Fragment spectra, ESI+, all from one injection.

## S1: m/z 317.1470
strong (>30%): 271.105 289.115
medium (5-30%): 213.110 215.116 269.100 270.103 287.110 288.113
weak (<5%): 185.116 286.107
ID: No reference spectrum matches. No confident formula. Precursor loses C2H4 to 289.115, C2H6O to 271.105. Retention 11.5 min.

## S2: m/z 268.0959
strong (>30%): 136.062 184.112 [C13H14N+ (loss of C3O3)] 212.107 [C14H14NO+ (loss of C2O2)] 268.097 [C16H14NO3+ (precursor)]
medium (5-30%): 83.086 95.085
weak (<5%): 81.070 [C6H9+] 90.976 96.995 97.101 98.984 109.101 240.102 [C15H14NO2+ (loss of CO)]
ID: Ion formula C16H14NO3+; adduct and structure open. Estimated probability 1.00. Retention 13.1 min.
Structure candidates, most likely first: Coumarin 343, O=C(O)c1cc2cc3c4c(c2oc1=O)CCCN4CCC3 as [M+H-H2O]+, p=30%; Cc1cc(=O)oc2c1c(=O)n1c3c(cccc23)CCC1 as [M+H]+, p=4%; other, p=66%

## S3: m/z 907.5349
strong (>30%): 553.221 [C33H30N4NaO3+]
medium (5-30%): 525.228 629.238 907.529 [C55H72N4NaO6+ (precursor)]
ID: Tentative composition C55H72N4NaO6+. Estimated probability 0.63. Retention 13.2 min.
Structure candidates for C55H72N4O6 [M+Na]+, most likely first: Pheophytin-b, C=Cc1c(C)c2cc3nc(c4c5[nH]c(cc6nc(cc1[nH]2)C(C=O)=C6CC)c(C)c5C(=O)C4C(=O)OC)C(CCC(=O)OCC=C(C)CCCC(C)CCCC(C)CCCC(C)C)C3C, p=30%; other, p=70%

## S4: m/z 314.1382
strong (>30%): 268.097 [C16H14NO3+ (loss of C2H6O)] 286.107 [C16H16NO4+ (loss of C2H4)]
medium (5-30%): 184.113 [C13H14N+] 212.107 [C14H14NO+]
weak (<5%): 296.331
ID: [M+H]+ of C18H19NO4, probably Coumarin 314, CCOC(=O)c1cc2cc3c4c(c2oc1=O)CCCN4CCC3. Estimated probability 0.89. Retention 13.8 min.
Structure candidates for C18H19NO4 [M+H]+, most likely first: Coumarin 314, CCOC(=O)c1cc2cc3c4c(c2oc1=O)CCCN4CCC3, p=89%; other, p=11%

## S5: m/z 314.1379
strong (>30%): 268.097 [C16H14NO3+ (loss of C2H6O)] 286.107 [C16H16NO4+ (loss of C2H4)]
medium (5-30%): 212.107 [C14H14NO+]
weak (<5%): 184.112 [C13H14N+]
ID: [M+H]+ of C18H19NO4, probably Coumarin 314, CCOC(=O)c1cc2cc3c4c(c2oc1=O)CCCN4CCC3. Class: Coumarins and derivatives. Estimated probability 0.89. Retention 12.6 min.
Structure candidates for C18H19NO4 [M+H]+, most likely first: Coumarin 314, CCOC(=O)c1cc2cc3c4c(c2oc1=O)CCCN4CCC3, p=89%; other, p=11%

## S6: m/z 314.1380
strong (>30%): 268.097 [C16H14NO3+ (loss of C2H6O)] 286.107 [C16H16NO4+ (loss of C2H4)]
medium (5-30%): 212.107 [C14H14NO+]
weak (<5%): 184.112 [C13H14N+]
ID: [M+H]+ of C18H19NO4, probably Coumarin 314, CCOC(=O)c1cc2cc3c4c(c2oc1=O)CCCN4CCC3. Estimated probability 0.89. Retention 11.9 min.
Structure candidates for C18H19NO4 [M+H]+, most likely first: Coumarin 314, CCOC(=O)c1cc2cc3c4c(c2oc1=O)CCCN4CCC3, p=89%; other, p=11%

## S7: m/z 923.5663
strong (>30%): 537.226
medium (5-30%): 96.002 270.244 [C16H32NO2+] 488.234 509.137 [C32H22NaO5+] 587.055 588.259 613.240 [C35H34N4NaO5+] 645.266 813.353 923.562 [C56H76N4NaO6+ (precursor)]
ID: Ion C56H76N4NaO6+, likely [M+Na]+ of C56H76N4O6; structure open. Class: Tetrapyrroles and derivatives. Another ion of the same compound would help confirm this. Estimated probability 0.80. Retention 15.4 min.

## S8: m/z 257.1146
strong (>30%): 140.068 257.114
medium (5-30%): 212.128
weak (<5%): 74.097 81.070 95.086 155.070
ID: Ion formula C14H18NaO3+; adduct and structure open. Another ion of the same compound would help confirm this. Retention 11.4 min.

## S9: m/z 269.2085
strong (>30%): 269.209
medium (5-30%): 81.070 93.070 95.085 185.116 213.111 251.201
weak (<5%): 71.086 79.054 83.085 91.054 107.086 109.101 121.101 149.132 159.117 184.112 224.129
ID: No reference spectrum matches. No confident formula. Retention 12.5 min.

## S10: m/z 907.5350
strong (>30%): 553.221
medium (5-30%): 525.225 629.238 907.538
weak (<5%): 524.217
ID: Tentative composition C55H72N4NaO6+. Estimated probability 0.63. Retention 13.8 min.
Structure candidates for C55H72N4O6 [M+Na]+, most likely first: Pheophytin-b, C=Cc1c(C)c2cc3nc(c4c5[nH]c(cc6nc(cc1[nH]2)C(C=O)=C6CC)c(C)c5C(=O)C4C(=O)OC)C(CCC(=O)OCC=C(C)CCCC(C)CCCC(C)CCCC(C)C)C3C, p=30%; other, p=70%

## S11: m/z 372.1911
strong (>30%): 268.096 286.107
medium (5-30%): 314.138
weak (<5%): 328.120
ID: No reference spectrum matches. Candidate ion formulas, none certain: C20H26N3O4+, score 0.80. If right, neutral C20H25N3O4, [M+H]+. Assuming C20H26N3O4+: main product ions: 314.138 C18H20NO4+, 286.107 C16H16NO4+, 268.096 C16H14NO3+. Retention 11.6 min.

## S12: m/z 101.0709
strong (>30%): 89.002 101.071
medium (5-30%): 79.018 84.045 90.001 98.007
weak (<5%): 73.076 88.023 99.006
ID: Tentative composition C4H9N2O+. The call may need more than this one scan. Retention 12.7 min.

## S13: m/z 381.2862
strong (>30%): 381.286 [C20H37N4O3+ (precursor)]
medium (5-30%): 84.081 [C5H10N+] 86.096 [C5H12N+] 112.076 [C6H10NO+] 126.091 [C7H12NO+] 178.086 [C10H12NO2+] 180.102 [C10H14NO2+] 234.112 279.170 [C15H23N2O3+] 291.169 336.227 [C18H30N3O3+ (loss of C2H7N)]
weak (<5%): 103.123 [C5H15N2+] 157.134 [C8H17N2O+] 178.123 [C11H16NO+] 206.117 [C12H16NO2+] 225.160 [C12H21N2O2+] 236.129 [C13H18NO3+] 263.140
ID: Tentative composition C20H37N4O3+. This scan alone may not settle the call. Estimated probability 0.63. Retention 11.9 min.

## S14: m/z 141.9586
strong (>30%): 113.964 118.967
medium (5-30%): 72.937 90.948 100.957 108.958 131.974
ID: Likely chromium adduct ion: CrC2H4NO3+. Estimated probability 0.67. Retention 12.5 min.

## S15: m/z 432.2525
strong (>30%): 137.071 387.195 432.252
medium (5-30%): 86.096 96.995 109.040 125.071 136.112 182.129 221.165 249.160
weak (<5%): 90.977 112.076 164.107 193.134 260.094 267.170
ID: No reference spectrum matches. Candidate ion formulas, none certain: C20H38N3O5S+, score 0.67. If right, neutral C20H37N3O5S, [M+H]+. Assuming C20H38N3O5S+: assigned ions: 387.195 C18H31N2O5S+, 267.170 C14H23N2O3+, 249.160 C14H21N2O2+, 221.165 C13H21N2O+, 193.134 C11H17N2O+, 182.129 C9H16N3O+, 164.107 C10H14NO+, 137.071 C7H9N2O+, 136.112 C9H14N+, 125.071 C6H9N2O+, 112.076 C6H10NO+, 109.040 C5H5N2O+, 96.995 CH5O3S+, 86.096 C5H12N+. Precursor loses C2H7N to 387.195. Retention 13.2 min.

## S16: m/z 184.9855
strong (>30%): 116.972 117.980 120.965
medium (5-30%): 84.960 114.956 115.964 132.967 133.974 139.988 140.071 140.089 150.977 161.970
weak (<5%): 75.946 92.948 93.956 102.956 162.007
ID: Reads as inorganic or metal-containing ion. Estimated probability 0.80. Retention 11.8 min.

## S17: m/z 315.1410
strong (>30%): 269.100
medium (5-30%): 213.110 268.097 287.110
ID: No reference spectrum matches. Candidate ion formulas, none certain: C13H24NaO7+, score 0.48; C19H23O2S+, score 0.11. Precursor loses C2H4 to 287.110, C2H6O to 269.100. Retention 11.5 min.

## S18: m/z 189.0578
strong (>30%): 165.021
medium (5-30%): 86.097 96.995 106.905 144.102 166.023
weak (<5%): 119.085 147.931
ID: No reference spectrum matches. No confident formula. Retention 12.3 min.

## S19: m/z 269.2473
strong (>30%): 81.070 [C6H9+] 83.086 [C6H11+] 95.086 [C7H11+] 107.085 [C8H11+] 109.101 [C8H13+] 123.117 [C9H15+] 137.132 [C10H17+]
medium (5-30%): 93.070 [C7H9+] 97.101 [C7H13+] 111.117 [C8H15+] 121.101 [C9H13+] 127.112 [C8H15O+] 135.117 [C10H15+] 149.132 163.148 185.116 191.179 [C14H23+ (loss of C3H10O2)] 213.111
ID: Ion C17H33O2+, likely [M+H]+ of C17H32O2; structure open. Estimated probability 0.82. Retention 12.6 min.

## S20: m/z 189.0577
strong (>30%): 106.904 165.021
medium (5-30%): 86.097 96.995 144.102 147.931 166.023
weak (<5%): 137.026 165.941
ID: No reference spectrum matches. No confident formula. Retention 13.1 min.

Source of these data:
MS platform: Q Exactive
Study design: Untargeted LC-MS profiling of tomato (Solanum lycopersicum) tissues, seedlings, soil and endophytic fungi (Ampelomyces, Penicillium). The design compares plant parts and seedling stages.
Sample metadata: run type: pooled QC; method: Scherzo column, positive ESI, Q Exactive
Project: Tomato Endophyte Positive Mode
